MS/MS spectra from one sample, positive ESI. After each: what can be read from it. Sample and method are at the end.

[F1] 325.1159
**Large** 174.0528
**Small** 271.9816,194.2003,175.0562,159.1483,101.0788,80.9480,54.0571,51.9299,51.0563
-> Ion formula probably C16H18N2NaO4+. Another ion of the same compound would help confirm this. tR 0.8 min.
Peaks: m/z 174.0528 C8H9NNaO2+

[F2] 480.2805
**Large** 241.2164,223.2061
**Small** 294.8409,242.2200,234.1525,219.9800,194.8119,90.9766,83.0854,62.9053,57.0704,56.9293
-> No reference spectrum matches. No confident formula. Low-mass fragments fit 83.0854 C6H11+, 57.0704 C4H9+. tR 4.1 min.

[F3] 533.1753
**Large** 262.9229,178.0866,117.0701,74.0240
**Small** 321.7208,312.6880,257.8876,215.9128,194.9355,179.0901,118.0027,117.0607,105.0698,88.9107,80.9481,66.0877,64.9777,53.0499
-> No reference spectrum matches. No confident formula. Low-mass fragments fit 117.0701 C9H9+, 105.0698 C8H9+, 74.0240 C2H4NO2+. tR 4.3 min.

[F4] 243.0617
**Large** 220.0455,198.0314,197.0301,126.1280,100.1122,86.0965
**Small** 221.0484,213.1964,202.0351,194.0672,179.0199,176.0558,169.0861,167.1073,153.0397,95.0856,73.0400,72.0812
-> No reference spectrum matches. No confident formula. Low-mass fragments fit 73.0400 C2H5N2O+. tR 3.1 min.

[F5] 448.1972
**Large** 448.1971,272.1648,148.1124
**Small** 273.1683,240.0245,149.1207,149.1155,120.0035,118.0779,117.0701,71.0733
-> [M+H]+ of C23H29NO8; a weak lead is CNCCC(Oc1ccc(OC2OC(C(=O)O)C(O)C(O)C2O)cc1C)c1ccccc1 or something close to it. tR 2.5 min.
Chance of each structure for C23H29NO8 [M+H]+: CNCCC(Oc1ccc(OC2OC(C(=O)O)C(O)C(O)C2O)cc1C)c1ccccc1 (0.59); CNCCC(Oc1ccccc1COC1OC(C(=O)O)C(O)C(O)C1O)c1ccccc1 (0.10); other (0.31)
Peaks: m/z 117.0701 C9H9+; m/z 148.1124 C10H14N+; m/z 149.1207 C10H15N+•; m/z 272.1648 C17H22NO2+; m/z 448.1971 C23H30NO8+ precursor

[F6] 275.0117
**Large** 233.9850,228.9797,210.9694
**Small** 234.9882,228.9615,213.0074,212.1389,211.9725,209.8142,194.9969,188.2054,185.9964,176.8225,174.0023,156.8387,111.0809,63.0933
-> Likely inorganic or metal-containing ion. tR 3.1 min.

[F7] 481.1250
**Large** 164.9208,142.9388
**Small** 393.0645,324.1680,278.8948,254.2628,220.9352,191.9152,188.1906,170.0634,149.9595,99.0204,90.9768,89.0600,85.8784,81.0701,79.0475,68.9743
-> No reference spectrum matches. No confident formula. Low-mass fragments fit 89.0600 C4H9O2+, 81.0701 C6H9+. tR 3.9 min.

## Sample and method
Organism or sample type: Homo sapiens
Instrument: Q Exactive
Material: serum
Data set: U19 T1000 Serum Untargeted Metabolomics
Tags: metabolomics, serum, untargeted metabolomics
